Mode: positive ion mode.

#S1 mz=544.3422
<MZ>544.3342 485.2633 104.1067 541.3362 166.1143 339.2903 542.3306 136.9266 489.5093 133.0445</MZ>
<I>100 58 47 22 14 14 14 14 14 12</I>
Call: The ion is C26H52NNaO7P+. A better scan would help confirm this. Observed at 375 s.

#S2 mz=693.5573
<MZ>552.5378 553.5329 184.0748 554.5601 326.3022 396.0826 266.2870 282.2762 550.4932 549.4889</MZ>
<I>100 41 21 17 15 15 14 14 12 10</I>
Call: The ion is C37H78N2O7P+. Likely class: Organic phosphoric acids and derivatives. A better scan would help confirm this. (p = 0.96). Observed at 386 s.

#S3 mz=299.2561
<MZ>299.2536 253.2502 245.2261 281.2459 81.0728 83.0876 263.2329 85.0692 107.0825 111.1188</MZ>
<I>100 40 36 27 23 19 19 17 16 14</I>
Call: Losses from the precursor: H2O to 281.2459, CH2O2 to 253.2502. Observed at 388 s.

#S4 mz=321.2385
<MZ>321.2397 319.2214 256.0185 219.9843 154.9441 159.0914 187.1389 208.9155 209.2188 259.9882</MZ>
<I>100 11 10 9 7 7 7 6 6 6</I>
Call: Tentative composition C18H34NaO3+. A better scan would help confirm this. Observed at 389 s.

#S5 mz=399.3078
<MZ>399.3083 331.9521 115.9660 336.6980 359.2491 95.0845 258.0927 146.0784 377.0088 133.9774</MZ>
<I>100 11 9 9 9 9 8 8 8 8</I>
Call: Tentative composition C21H44NaO5+. Another ion of the same compound would help confirm this. Observed at 391 s.

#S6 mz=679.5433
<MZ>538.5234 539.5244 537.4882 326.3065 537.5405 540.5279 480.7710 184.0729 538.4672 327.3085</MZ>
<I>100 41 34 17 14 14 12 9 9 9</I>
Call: Tentative composition C36H76N2O7P+. A better scan would help confirm this. (p = 0.75). Observed at 392 s.

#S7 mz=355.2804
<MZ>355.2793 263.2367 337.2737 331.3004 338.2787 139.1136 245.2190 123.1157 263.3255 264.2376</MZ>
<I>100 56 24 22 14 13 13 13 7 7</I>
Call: Tentative composition C19H40NaO4+. Another ion of the same compound would help confirm this. (p = 0.53). Observed at 398 s.

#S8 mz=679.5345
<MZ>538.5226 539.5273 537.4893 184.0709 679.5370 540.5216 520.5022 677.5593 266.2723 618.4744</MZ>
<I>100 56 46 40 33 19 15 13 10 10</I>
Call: Tentative composition C36H76N2O7P+. A better scan would help confirm this. (p = 0.79). Observed at 400 s.

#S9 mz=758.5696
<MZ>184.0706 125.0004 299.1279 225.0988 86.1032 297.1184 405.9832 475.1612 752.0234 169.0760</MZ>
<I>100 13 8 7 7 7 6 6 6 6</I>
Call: The ion is C42H81NO8P+. Observed at 400 s.

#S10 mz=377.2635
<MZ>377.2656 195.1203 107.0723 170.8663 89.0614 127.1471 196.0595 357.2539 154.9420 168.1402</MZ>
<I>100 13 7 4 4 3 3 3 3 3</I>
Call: Tentative composition C21H38NaO4+. A better scan would help confirm this. Observed at 404 s.

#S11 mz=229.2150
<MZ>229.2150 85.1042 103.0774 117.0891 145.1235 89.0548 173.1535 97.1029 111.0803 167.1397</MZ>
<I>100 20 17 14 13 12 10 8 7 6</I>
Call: The ion is C14H29O2+. A better scan would help confirm this. Observed at 408 s.

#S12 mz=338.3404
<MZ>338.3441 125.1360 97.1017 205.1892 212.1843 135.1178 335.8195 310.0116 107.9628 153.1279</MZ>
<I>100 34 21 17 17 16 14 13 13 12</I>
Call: Tentative composition C22H44NO+. A better scan would help confirm this. Observed at 418 s.

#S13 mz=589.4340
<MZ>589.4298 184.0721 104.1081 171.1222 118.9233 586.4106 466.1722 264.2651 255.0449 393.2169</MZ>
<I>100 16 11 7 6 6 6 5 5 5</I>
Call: Tentative composition C31H62N2O6P+. Observed at 420 s.

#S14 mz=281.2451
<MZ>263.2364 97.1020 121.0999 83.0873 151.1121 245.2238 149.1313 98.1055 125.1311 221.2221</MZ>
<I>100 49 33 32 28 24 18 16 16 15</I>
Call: Losses from the precursor: 2 H2O to 245.2238. Observed at 429 s.

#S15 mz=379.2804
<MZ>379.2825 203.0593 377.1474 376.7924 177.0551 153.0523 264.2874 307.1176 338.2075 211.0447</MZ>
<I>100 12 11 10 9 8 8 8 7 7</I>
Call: The ion is C21H40NaO4+. Another ion of the same compound would help confirm this. Observed at 430 s.

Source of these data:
Species: Homo sapiens
Instrument: impact
Preparation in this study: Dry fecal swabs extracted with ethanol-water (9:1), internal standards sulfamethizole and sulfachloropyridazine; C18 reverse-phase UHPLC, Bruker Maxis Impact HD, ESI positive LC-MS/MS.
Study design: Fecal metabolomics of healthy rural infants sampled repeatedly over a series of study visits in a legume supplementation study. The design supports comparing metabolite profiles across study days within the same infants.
Sample metadata: time: day 6; material: feces; extract: ethanol-water (9:1); clinical group: healthy; method: C18 reverse phase, ESI positive, Maxis Impact HD
Study: Malawi Legume Study
Repository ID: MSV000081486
